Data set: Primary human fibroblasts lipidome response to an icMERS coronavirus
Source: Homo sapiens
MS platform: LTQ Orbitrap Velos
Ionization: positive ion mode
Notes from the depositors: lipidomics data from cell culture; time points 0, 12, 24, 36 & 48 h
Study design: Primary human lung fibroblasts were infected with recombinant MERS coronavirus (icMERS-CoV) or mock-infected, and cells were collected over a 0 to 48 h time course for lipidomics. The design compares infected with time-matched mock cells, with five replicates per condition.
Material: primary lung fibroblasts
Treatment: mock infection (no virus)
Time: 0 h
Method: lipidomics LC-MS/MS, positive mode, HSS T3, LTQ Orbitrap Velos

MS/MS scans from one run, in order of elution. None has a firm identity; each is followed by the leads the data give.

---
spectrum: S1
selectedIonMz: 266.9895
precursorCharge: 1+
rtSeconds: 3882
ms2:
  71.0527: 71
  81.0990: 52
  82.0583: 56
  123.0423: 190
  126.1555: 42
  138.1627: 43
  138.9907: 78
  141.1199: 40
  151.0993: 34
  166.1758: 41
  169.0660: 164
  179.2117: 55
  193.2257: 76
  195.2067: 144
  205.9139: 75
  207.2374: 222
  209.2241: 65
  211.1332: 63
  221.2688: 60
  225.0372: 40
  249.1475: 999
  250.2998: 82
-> Likely inorganic or metal-containing ion. This scan alone may not settle the call.

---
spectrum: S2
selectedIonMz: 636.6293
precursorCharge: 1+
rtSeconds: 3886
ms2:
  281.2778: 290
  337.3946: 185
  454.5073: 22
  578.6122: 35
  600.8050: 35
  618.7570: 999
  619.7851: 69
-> Tentative composition C41H82NO3+. Some main peaks are unassigned, so the spectrum may be mixed.

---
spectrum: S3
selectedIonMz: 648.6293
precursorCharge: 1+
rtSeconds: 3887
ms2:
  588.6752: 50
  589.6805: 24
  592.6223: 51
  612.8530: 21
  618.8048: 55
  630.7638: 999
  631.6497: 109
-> Ion formula C42H82NO3+; adduct and structure open. This scan alone may not settle the call. Some main peaks are unassigned, so the spectrum may be mixed.

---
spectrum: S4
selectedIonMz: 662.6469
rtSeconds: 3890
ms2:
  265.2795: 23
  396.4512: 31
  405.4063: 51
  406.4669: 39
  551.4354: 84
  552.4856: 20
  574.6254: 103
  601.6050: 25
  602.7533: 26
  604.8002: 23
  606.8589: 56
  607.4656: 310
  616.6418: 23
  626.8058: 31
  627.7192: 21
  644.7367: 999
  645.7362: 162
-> Tentative composition C43H84NO3+. This scan alone may not settle the call. Some main peaks are unassigned, so the spectrum may be mixed.

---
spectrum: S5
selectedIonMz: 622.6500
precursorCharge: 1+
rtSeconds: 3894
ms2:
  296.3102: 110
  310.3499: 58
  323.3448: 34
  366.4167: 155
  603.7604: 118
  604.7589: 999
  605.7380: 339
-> Tentative composition C41H84NO2+. This scan alone may not settle the call.

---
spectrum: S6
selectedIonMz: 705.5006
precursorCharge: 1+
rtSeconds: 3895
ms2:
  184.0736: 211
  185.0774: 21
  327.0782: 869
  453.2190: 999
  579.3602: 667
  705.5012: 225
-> Tentative composition C45H70O4P+.
Fragment ions: 327.0782 = C18H16O4P+ | 453.2190 = C27H34O4P+ | 579.3602 = C36H52O4P+ | 705.5012 = C45H70O4P+ (precursor)
Possible structures for C45H69O4P [M+H]+ (probability): tris(2-nonylphenyl) phosphate, CCCCCCCCCc1ccccc1OP(=O)(Oc1ccccc1CCCCCCCCC)Oc1ccccc1CCCCCCCCC 0.09 | tris[2-(7-methyloctyl)phenyl] phosphate, CC(C)CCCCCCc1ccccc1OP(=O)(Oc1ccccc1CCCCCCC(C)C)Oc1ccccc1CCCCCCC(C)C 0.07 | tris(4-nonylphenyl) phosphate, CCCCCCCCCc1ccc(OP(=O)(Oc2ccc(CCCCCCCCC)cc2)Oc2ccc(CCCCCCCCC)cc2)cc1 0.07 | CCCCCCC(C)(C)c1ccc(OP(=O)(Oc2ccc(C(C)(C)CCCCCC)cc2)Oc2ccc(C(C)(C)CCCCCC)cc2)cc1 (in silico) 0.04 | not listed 0.73

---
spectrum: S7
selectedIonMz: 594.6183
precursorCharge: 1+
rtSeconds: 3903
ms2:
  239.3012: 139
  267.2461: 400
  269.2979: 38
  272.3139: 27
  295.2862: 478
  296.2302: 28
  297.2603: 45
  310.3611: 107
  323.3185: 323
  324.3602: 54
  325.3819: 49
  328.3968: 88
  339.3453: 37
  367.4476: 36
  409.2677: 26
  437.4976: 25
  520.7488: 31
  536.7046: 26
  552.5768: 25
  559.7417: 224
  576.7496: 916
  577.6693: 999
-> Ion formula C39H80NO2+; adduct and structure open. This scan alone may not settle the call. Some main peaks are unassigned, so the spectrum may be mixed.

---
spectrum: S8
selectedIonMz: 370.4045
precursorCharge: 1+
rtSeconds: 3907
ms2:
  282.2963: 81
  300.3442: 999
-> Tentative composition C24H52NO+. This scan alone may not settle the call. Some main peaks are unassigned, so the spectrum may be mixed.
